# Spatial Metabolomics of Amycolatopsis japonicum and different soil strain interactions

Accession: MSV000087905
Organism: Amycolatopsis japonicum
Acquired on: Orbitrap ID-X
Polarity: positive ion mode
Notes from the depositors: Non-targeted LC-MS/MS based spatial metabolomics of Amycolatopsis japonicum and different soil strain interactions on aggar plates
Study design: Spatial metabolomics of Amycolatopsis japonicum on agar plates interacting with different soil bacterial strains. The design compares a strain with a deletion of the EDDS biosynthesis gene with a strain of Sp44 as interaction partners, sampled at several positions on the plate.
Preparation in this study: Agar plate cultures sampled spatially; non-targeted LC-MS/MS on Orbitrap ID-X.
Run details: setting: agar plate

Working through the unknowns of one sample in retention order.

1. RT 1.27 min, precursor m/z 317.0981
68.0491:148 = C4H6N+
70.0654:48 = C4H8N+
84.0440:598 = C4H6NO+
84.0807:58 = C5H10N+
85.0283:83 = C4H5O2+
114.0547:983 = C5H8NO2+
128.0705:50 = C6H10NO2+
128.1062:104 = C7H14NO+
130.0497:67 = C5H8NO3+
142.0497:1000 = C6H8NO3+
142.1228:101
154.9814:119 = C2H3O8+
168.9973:429 = C3H5O8+
170.0457:79
187.0083:223
213.0238:67
225.0242:55
243.0346:608
ID: Likely formula C12H16N2O8 ([M+H]+, ion C12H17N2O8+). Estimated probability 0.88.
Structure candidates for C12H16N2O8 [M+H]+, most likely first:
16% O=C(O)CCC(NC(=O)CN1C(=O)CCC1C(=O)O)C(=O)O (in silico)
4% O=C(O)CCC(NC(=O)C1CCC(=O)N1CC(=O)O)C(=O)O (in silico)
80% something else

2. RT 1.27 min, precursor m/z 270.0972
57.0337:147 = C3H5O+
70.0289:169 = C3H4NO+
84.0446:351 = C4H6NO+
85.0287:1000 = C4H5O2+
108.0448:232 = C6H6NO+
122.0606:177 = C7H8NO+
123.0446:94 = C7H7O2+
126.0555:85 = C6H8NO2+
136.0401:363 = C7H6NO2+
140.0352:150
140.0714:797 = C7H10NO2+
154.0507:185
178.0511:128
178.0876:107
182.0461:274
206.0458:85
206.0824:132
270.0999:146 = precursor
ID: Tentative composition C12H16NO6+. A better scan would help confirm this. Estimated probability 0.77.

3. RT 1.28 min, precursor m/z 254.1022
85.0280:250 = C4H5O2+
87.0436:109 = C4H7O2+
110.0597:95 = C6H8NO+
124.0753:413 = C7H10NO+
145.0883:130 = C10H11N+•
146.0597:84 = C9H8NO+
158.0596:420 = C10H8NO+
162.0910:121 = C10H12NO+
166.0948:203
172.0754:106 = C11H10NO+
174.0911:169 = C11H12NO+
176.0565:1000
190.0861:189 = C11H12NO2+
194.0669:413
218.0811:242 = C12H12NO3+
223.0690:165
236.0914:100 = C12H14NO4+
254.1043:152 = precursor
ID: Composition C12H16NO5+; not identified further. Estimated probability 1.00.

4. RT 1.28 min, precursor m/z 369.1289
84.0440:92 = C4H6NO+
85.0281:613 = C4H5O2+
109.0758:98 = C6H9N2+
131.0337:91 = C5H7O4+
135.0914:269 = C8H11N2+
148.0758:80 = C9H10NO+
175.0863:266 = C10H11N2O+
193.0970:259 = C10H13N2O2+
203.0823:71
207.1136:92
221.0922:274 = C11H13N2O3+
239.0669:84
239.1027:1000 = C11H15N2O4+
240.0884:123 = C14H12N2O2+•
251.1028:157 = C12H15N2O4+
252.1103:510 = C12H16N2O4+•
253.1191:139
369.1292:854 = precursor
ID: Tentative composition C16H21N2O8+. Estimated probability 0.68.
Structure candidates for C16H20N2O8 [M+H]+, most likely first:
37% 3-hydroxycotinine glucuronide, CN1C(=O)C(OC2OC(C(=O)O)C(O)C(O)C2O)CC1c1cccnc1
8% COC(=O)C=CC(=O)OCC1OC(N2C=CCC(C(N)=O)=C2)C(O)C1O
55% something else

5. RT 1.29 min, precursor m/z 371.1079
84.0439:503 = C4H6NO+
85.0280:240 = C4H5O2+
126.0545:365 = C6H8NO2+
130.0495:265 = C5H8NO3+
162.0218:370
168.0888:315 = C8H12N2O2+•
171.0759:344 = C7H11N2O3+
172.0602:491 = C7H10NO4+
208.0273:333
209.0921:275 = C10H13N2O3+
237.0868:1000 = C11H13N2O4+
240.1103:748 = C11H16N2O4+•
255.0973:548 = C11H15N2O5+
261.0867:221 = C13H13N2O4+
283.0926:288 = C12H15N2O6+
301.1033:213 = C12H17N2O7+
307.0929:430 = C14H15N2O6+
353.0981:271 = C15H17N2O8+
ID: Likely formula C15H18N2O9 ([M+H]+, ion C15H19N2O9+). Estimated probability 0.84.

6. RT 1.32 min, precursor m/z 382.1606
82.0647:43 = C5H8N+
84.0441:120 = C4H6NO+
85.0280:45 = C4H5O2+
110.0596:25
123.0913:140 = C7H11N2+
128.0710:25
130.0498:31
138.0543:20
156.0653:1000 = C7H10NO3+
192.0647:23
235.1086:45
252.1348:38
253.1186:245 = C12H17N2O4+
382.1622:418 = precursor
ID: Likely formula C17H23N3O7 ([M+H]+, ion C17H24N3O7+). A better scan would help confirm this. Estimated probability 0.87.
Structure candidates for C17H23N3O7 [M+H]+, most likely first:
6% Phe-Glu-Ser, NC(Cc1ccccc1)C(=O)NC(CCC(=O)O)C(=O)NC(CO)C(=O)O
5% Phe-Ser-Glu, NC(Cc1ccccc1)C(=O)NC(CO)C(=O)NC(CCC(=O)O)C(=O)O
3% NC(Cc1ccccc1)C(=O)NC(CNC(CCC(=O)O)C(=O)O)C(=O)O (in silico)
86% something else

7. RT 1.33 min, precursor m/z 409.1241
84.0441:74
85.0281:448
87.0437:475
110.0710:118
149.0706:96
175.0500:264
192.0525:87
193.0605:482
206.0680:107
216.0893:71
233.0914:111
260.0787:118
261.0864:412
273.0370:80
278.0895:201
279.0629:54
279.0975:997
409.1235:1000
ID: Losses from the precursor: C6H8O6 to 233.0914. Formula candidates: C18H21N2O9+ (score 0.87, explains 90%). Top candidate: [M+H]+ of C18H20N2O9. If C18H21N2O9+: fragments: 279.0975 C13H15N2O5+, 261.0864 C13H13N2O4+, 233.0914 C12H13N2O3+, 193.0605 C9H9N2O3+, 175.0500 C9H7N2O2+, 149.0706 C8H9N2O+, 87.0437 C4H7O2+, 85.0281 C4H5O2+, 84.0441 C4H6NO+. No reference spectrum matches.

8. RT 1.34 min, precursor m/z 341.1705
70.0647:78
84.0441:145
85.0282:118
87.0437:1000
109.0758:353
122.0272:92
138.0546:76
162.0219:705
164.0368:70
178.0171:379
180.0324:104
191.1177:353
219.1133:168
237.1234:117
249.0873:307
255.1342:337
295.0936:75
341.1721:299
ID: By mass alone: 138.0546 C7H8NO2+, 109.0758 C6H9N2+, 87.0437 C4H7O2+, 85.0282 C4H5O2+, 84.0441 C4H6NO+, 70.0647 C4H8N+. No formula scored well. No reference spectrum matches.
